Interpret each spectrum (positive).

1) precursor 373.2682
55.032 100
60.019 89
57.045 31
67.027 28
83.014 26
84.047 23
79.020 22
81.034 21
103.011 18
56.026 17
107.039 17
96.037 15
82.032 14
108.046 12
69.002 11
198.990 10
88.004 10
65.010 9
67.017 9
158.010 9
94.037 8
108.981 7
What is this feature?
Low-mass fragments fit 83.014 C4H3O2+, 81.034 C5H5O+, 57.045 C2H5N2+. RT = 1.3 min

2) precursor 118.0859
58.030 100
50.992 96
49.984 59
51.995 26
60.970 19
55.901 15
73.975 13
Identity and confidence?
Tentative composition C5H12NO2+. Some main peaks are unassigned, so the spectrum may be mixed. RT = 1.4 min

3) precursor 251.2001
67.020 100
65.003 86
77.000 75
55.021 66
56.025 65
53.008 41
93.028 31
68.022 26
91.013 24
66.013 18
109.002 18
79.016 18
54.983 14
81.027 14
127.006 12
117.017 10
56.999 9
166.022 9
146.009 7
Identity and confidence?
Ion formula C16H27O2+; adduct and structure open. This scan alone may not settle the call. Some main peaks are unassigned, so the spectrum may be mixed. RT = 1.4 min

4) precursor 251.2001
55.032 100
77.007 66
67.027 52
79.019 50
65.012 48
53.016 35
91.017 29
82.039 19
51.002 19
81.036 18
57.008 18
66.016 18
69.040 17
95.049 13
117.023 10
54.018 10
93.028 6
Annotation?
Ion formula C16H27O2+; adduct and structure open. This scan alone may not settle the call. Some main peaks are unassigned, so the spectrum may be mixed. RT = 1.4 min

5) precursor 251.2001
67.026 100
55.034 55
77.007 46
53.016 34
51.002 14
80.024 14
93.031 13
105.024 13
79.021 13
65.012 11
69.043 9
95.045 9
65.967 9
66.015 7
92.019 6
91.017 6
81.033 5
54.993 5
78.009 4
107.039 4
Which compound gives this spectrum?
Ion formula C16H27O2+; adduct and structure open. This scan alone may not settle the call. Some main peaks are unassigned, so the spectrum may be mixed. RT = 1.4 min

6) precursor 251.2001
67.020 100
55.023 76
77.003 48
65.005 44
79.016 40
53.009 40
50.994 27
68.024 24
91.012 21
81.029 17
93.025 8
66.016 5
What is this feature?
Ion formula C16H27O2+; adduct and structure open. This scan alone may not settle the call. Some main peaks are unassigned, so the spectrum may be mixed. RT = 1.4 min

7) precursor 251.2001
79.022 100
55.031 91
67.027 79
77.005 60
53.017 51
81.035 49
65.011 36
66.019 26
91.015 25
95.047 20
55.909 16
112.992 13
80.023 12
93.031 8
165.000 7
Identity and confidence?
Ion formula C16H27O2+; adduct and structure open. This scan alone may not settle the call. Some main peaks are unassigned, so the spectrum may be mixed. RT = 1.4 min

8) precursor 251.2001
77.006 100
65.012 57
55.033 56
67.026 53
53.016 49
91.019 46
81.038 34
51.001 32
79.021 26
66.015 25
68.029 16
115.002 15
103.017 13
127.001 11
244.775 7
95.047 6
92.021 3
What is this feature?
Ion formula C16H27O2+; adduct and structure open. This scan alone may not settle the call. Some main peaks are unassigned, so the spectrum may be mixed. RT = 1.4 min

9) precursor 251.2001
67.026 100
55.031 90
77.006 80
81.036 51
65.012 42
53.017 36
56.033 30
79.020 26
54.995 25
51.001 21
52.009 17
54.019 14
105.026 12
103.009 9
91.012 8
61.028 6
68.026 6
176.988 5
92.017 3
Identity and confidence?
Ion formula C16H27O2+; adduct and structure open. This scan alone may not settle the call. Some main peaks are unassigned, so the spectrum may be mixed. RT = 1.4 min

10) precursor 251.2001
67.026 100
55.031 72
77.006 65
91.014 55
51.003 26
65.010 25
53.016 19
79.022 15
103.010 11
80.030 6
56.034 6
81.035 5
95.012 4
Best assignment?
Ion formula C16H27O2+; adduct and structure open. This scan alone may not settle the call. Some main peaks are unassigned, so the spectrum may be mixed. RT = 1.4 min

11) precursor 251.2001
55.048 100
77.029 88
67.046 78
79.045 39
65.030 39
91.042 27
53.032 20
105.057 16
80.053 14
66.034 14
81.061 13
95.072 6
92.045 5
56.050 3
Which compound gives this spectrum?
Ion formula C16H27O2+; adduct and structure open. This scan alone may not settle the call. Some main peaks are unassigned, so the spectrum may be mixed. RT = 1.4 min

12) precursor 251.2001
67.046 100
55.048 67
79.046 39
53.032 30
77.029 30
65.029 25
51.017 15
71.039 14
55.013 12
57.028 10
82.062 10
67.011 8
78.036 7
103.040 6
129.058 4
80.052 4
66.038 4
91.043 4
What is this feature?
Ion formula C16H27O2+; adduct and structure open. This scan alone may not settle the call. Some main peaks are unassigned, so the spectrum may be mixed. RT = 1.5 min

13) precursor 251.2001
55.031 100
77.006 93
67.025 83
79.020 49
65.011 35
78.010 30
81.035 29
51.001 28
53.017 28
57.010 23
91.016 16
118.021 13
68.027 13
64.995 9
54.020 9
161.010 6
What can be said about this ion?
Ion formula C16H27O2+; adduct and structure open. This scan alone may not settle the call. Some main peaks are unassigned, so the spectrum may be mixed. RT = 1.5 min

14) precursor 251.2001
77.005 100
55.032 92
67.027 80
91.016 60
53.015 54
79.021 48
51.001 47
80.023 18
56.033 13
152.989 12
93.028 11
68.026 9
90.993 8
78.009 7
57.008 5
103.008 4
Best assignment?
Ion formula C16H27O2+; adduct and structure open. This scan alone may not settle the call. Some main peaks are unassigned, so the spectrum may be mixed. RT = 1.5 min

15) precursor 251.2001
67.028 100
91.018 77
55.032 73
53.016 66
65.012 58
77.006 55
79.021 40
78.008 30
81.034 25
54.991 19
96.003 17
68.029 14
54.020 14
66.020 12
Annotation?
Ion formula C16H27O2+; adduct and structure open. This scan alone may not settle the call. Some main peaks are unassigned, so the spectrum may be mixed. RT = 1.5 min

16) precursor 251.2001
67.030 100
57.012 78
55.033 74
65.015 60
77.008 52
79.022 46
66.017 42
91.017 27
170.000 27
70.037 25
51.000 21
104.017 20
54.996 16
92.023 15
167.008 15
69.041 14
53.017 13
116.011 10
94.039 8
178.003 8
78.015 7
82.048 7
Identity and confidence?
Ion formula C16H27O2+; adduct and structure open. This scan alone may not settle the call. Some main peaks are unassigned, so the spectrum may be mixed. RT = 1.5 min

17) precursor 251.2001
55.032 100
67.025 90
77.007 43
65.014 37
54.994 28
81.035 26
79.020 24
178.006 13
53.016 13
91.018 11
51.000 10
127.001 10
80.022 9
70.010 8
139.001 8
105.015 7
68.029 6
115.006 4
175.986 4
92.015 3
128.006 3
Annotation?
Ion formula C16H27O2+; adduct and structure open. This scan alone may not settle the call. Some main peaks are unassigned, so the spectrum may be mixed. RT = 1.5 min

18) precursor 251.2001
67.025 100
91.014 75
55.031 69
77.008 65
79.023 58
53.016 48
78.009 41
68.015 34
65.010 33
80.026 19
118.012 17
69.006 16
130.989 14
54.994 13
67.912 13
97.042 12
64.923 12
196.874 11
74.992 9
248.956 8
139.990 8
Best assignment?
Ion formula C16H27O2+; adduct and structure open. This scan alone may not settle the call. Some main peaks are unassigned, so the spectrum may be mixed. RT = 1.5 min

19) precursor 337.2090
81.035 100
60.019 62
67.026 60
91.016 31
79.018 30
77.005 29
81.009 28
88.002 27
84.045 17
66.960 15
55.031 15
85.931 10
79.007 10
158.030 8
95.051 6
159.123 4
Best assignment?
Low-mass fragments fit 84.045 C4H6NO+, 79.018 C5H3O+. Commonly read as 84.045 (glutamate or glutamine fragment), though other structures fit. RT = 1.6 min

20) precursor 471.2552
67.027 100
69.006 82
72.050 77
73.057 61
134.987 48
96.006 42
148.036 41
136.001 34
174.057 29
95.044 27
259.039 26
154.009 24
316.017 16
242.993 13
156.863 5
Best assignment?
Tentative composition C30H32N4Na+. Another ion of the same compound would help confirm this. Some main peaks are unassigned, so the spectrum may be mixed. RT = 1.6 min

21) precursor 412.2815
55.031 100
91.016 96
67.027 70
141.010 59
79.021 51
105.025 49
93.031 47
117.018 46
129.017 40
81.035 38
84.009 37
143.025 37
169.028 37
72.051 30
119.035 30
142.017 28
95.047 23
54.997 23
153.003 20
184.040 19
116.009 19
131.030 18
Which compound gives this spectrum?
Tentative composition C26H38NO3+. Another ion of the same compound would help confirm this. Some main peaks are unassigned, so the spectrum may be mixed. RT = 1.7 min

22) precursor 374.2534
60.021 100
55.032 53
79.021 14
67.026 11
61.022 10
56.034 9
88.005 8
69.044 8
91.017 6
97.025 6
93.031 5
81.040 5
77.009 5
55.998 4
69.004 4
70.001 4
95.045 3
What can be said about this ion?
Ion formula C19H36NO6+; adduct and structure open. This scan alone may not settle the call. (p = 0.91). RT = 1.7 min

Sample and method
Species: Antarctic bacteria
Mass spectrometer: Agilent QTOF
Medium: CGA
Treatment: lipopolysaccharide (LPS)
Data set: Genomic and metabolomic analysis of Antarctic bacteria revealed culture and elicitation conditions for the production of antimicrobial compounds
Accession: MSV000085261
